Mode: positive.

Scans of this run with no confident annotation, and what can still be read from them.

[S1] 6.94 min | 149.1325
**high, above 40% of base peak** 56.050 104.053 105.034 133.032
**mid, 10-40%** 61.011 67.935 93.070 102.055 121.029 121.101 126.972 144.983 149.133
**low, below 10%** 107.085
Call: The ion is C11H17+. This scan alone may not settle the call. Much of the strong signal is not assigned to this ion.

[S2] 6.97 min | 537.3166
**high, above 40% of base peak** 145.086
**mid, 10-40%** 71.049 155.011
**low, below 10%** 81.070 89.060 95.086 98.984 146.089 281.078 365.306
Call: Best ion formula, uncertain: C26H50O9P+.
Fragment ions: m/z 71.049 C4H7O+ | m/z 89.060 C4H9O2+ | m/z 95.086 C7H11+ | m/z 145.086 C7H13O3+ | m/z 155.011 C3H8O5P+ | m/z 281.078 C10H18O7P+

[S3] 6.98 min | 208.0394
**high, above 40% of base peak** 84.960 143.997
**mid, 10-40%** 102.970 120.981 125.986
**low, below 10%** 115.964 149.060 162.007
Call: Likely calcium adduct ion: CaC7H10N3O2+.

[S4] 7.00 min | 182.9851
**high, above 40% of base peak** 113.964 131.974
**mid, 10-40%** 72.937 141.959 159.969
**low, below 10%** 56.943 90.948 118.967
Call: Reads as inorganic or metal-containing ion.

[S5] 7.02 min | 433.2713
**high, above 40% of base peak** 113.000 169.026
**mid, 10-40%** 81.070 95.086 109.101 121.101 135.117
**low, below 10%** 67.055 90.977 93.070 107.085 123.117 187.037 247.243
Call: Ion C22H42O6P+, likely [M+H]+ of C22H41O6P; structure open.
Fragment ions: m/z 67.055 C5H7+ | m/z 81.070 C6H9+ | m/z 93.070 C7H9+ | m/z 95.086 C7H11+ | m/z 107.085 C8H11+ | m/z 109.101 C8H13+ | m/z 113.000 CH6O4P+ | m/z 121.101 C9H13+ | m/z 123.117 C9H15+ | m/z 135.117 C10H15+ | m/z 169.026 C4H10O5P+ | m/z 187.037 C4H12O6P+ | m/z 247.243 C18H31+
Candidates, with the chance of each: CCCCCCCCC=CCCCCCCCC(=O)OCC1COP(=O)(OC)O1 as [M+H]+, p=26% | CCCCCC=CCC=CCCCCCCC=COCC(O)COP(=O)(O)OC as [M+H]+ (in silico), p=9% | CCCCCCCCC=CCCCCCCCC(=O)OCC(O)COP(=O)(O)OC as [M+H-H2O]+, p=3% | other, p=62%

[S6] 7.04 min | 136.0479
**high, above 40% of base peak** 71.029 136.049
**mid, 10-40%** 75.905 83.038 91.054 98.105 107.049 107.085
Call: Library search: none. No confident formula.

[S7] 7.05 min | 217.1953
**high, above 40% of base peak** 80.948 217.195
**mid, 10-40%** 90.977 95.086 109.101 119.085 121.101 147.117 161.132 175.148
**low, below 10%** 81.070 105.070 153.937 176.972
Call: The ion is C16H25+.

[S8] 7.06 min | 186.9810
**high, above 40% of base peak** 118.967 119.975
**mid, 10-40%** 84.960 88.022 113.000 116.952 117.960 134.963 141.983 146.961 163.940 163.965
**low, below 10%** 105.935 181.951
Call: Reads as inorganic or metal-containing ion.

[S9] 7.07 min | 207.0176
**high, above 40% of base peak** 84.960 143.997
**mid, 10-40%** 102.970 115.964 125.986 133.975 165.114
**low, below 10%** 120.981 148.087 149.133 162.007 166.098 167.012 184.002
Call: Reads as inorganic or metal-containing ion.

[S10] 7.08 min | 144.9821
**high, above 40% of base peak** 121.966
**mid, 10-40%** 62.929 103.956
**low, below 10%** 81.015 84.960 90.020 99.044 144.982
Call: Reads as inorganic or metal-containing ion.

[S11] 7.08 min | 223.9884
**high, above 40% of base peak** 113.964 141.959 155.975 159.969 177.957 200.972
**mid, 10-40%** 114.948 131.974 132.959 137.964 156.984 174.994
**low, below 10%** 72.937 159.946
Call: Reads as inorganic or metal-containing ion.

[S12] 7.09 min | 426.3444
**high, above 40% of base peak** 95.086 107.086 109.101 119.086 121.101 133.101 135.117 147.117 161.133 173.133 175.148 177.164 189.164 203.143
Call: Best ion formula, uncertain: C29H45O2+. The selected precursor is its M+1 isotope peak.

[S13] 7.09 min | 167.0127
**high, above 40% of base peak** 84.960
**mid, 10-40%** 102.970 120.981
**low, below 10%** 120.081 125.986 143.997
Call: Reads as inorganic or metal-containing ion.

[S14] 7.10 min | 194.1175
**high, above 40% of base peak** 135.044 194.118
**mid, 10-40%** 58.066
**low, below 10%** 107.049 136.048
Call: [M]+ of C11H16NO2; best candidate, uncertain: (4-carboxyphenyl)methyl-trimethylazanium, C[N+](C)(C)Cc1ccc(C(=O)O)cc1.
Fragment ions: m/z 58.066 C3H8N+ | m/z 107.049 C7H7O+ | m/z 135.044 C8H7O2+ | m/z 194.118 precursor
Candidates for C11H16NO2 [M]+, with the chance of each: (4-carboxyphenyl)methyl-trimethylazanium, C[N+](C)(C)Cc1ccc(C(=O)O)cc1, p=58% | (3-carboxyphenyl)methyl-trimethylazanium, C[N+](C)(C)Cc1cccc(C(=O)O)c1, p=6% | other, p=36%

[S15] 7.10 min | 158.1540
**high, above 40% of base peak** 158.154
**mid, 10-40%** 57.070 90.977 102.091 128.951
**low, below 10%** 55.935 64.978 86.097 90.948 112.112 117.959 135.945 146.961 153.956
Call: Ion C9H20NO+, likely [M+H]+ of C9H19NO; structure open.

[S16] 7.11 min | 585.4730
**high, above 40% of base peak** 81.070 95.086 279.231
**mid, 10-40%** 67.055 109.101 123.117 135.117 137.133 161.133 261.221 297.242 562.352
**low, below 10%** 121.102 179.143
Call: Best ion formula, uncertain: C34H65O7+.
Fragment ions: m/z 67.055 C5H7+ | m/z 81.070 C6H9+ | m/z 95.086 C7H11+ | m/z 109.101 C8H13+ | m/z 121.102 C9H13+ | m/z 123.117 C9H15+ | m/z 135.117 C10H15+ | m/z 137.133 C10H17+ | m/z 161.133 C12H17+ | m/z 179.143 C12H19O+ | m/z 261.221 C18H29O+ | m/z 279.231 C18H31O2+ | m/z 297.242 C18H33O3+

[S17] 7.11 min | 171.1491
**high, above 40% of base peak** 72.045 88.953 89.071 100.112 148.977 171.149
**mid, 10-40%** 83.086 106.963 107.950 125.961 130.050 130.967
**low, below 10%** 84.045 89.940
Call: Ion C9H19N2O+, likely [M+H]+ of C9H18N2O; structure open.

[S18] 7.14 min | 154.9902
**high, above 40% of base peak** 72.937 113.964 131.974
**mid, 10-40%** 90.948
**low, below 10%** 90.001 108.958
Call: Reads as inorganic or metal-containing ion.

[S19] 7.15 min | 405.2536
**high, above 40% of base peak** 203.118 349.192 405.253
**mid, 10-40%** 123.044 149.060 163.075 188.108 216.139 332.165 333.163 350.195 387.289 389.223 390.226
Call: Best ion formula, uncertain: C26H33N2O2+.
Fragment ions: m/z 123.044 C7H7O2+ | m/z 149.060 C9H9O2+ | m/z 163.075 C10H11O2+ | m/z 203.118 C12H15N2O+ | m/z 216.139 C14H18NO+ | m/z 332.165 C22H22NO2+ | m/z 349.192 C22H25N2O2+ | m/z 389.223 C25H29N2O2+ | m/z 405.253 precursor

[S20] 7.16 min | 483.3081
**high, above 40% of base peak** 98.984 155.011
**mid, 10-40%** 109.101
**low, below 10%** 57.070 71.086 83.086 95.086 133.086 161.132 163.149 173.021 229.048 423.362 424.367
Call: A weak lead: LPG O-17:1, C23H47O8P, [M+H]+.
Fragment ions: m/z 57.070 C4H9+ | m/z 71.086 C5H11+ | m/z 83.086 C6H11+ | m/z 95.086 C7H11+ | m/z 98.984 H4O4P+ | m/z 109.101 C8H13+ | m/z 133.086 C6H13O3+ | m/z 155.011 C3H8O5P+ | m/z 161.132 C12H17+ | m/z 163.149 C12H19+ | m/z 173.021 C3H10O6P+ | m/z 229.048 C6H14O7P+

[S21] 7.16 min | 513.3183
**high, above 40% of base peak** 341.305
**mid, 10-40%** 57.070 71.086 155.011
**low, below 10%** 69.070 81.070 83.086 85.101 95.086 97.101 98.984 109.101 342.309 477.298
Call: Likely the lipid LPG 18:0 (C24H49O9P, [M+H]+).
Fragment ions: m/z 57.070 C4H9+ | m/z 69.070 C5H9+ | m/z 71.086 C5H11+ | m/z 81.070 C6H9+ | m/z 83.086 C6H11+ | m/z 85.101 C6H13+ | m/z 95.086 C7H11+ | m/z 97.101 C7H13+ | m/z 98.984 H4O4P+ | m/z 109.101 C8H13+ | m/z 155.011 C3H8O5P+ | m/z 341.305 C21H41O3+ | m/z 477.298 C24H46O7P+

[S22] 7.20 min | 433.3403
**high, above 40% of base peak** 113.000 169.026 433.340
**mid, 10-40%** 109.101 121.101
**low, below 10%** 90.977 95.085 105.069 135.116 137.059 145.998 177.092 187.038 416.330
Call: Best ion formula, uncertain: C26H45N2O3+. This scan alone may not settle the call.

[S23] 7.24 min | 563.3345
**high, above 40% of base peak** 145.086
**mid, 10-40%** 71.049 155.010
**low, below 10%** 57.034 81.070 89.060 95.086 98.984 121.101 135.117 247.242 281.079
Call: Best ion formula, uncertain: C28H52O9P+.
Fragment ions: m/z 71.049 C4H7O+ | m/z 81.070 C6H9+ | m/z 89.060 C4H9O2+ | m/z 95.086 C7H11+ | m/z 121.101 C9H13+ | m/z 145.086 C7H13O3+ | m/z 155.010 C3H8O5P+ | m/z 281.079 C10H18O7P+

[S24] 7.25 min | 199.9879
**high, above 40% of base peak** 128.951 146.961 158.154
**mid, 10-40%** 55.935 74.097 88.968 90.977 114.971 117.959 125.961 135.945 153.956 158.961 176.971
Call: Reads as inorganic or metal-containing ion.

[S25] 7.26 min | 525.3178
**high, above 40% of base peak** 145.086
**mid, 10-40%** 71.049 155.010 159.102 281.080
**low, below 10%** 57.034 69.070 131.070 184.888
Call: Best ion formula, uncertain: C25H50O9P+.
Fragment ions: m/z 57.034 C3H5O+ | m/z 71.049 C4H7O+ | m/z 131.070 C6H11O3+ | m/z 145.086 C7H13O3+ | m/z 155.010 C3H8O5P+ | m/z 159.102 C8H15O3+

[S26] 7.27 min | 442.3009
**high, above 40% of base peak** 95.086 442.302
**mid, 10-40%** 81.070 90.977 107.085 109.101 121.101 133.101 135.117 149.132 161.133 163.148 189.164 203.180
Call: Best ion formula, uncertain: C26H42NaO4+. The selected precursor is its M+1 isotope peak.

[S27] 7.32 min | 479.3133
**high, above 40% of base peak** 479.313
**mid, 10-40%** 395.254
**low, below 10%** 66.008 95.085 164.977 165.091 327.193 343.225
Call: Ion C29H44NaO4+, likely [M+Na]+ of C29H44O4; structure open. This scan alone may not settle the call.
Fragment ions: m/z 95.085 C7H11+ | m/z 165.091 C10H13O2+ | m/z 327.193 C19H28NaO3+ | m/z 343.225 C20H32NaO3+ | m/z 395.254 C24H36NaO3+ | m/z 479.313 precursor

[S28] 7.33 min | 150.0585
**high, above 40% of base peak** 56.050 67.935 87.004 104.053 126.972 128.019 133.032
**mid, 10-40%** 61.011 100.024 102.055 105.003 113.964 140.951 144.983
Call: [M+H]+ of C5H11NO2S: Methionine, CSCCC(N)C(=O)O.

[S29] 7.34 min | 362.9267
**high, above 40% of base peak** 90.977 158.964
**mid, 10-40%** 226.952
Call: Likely salt cluster ion: C5H5O10Na6+.
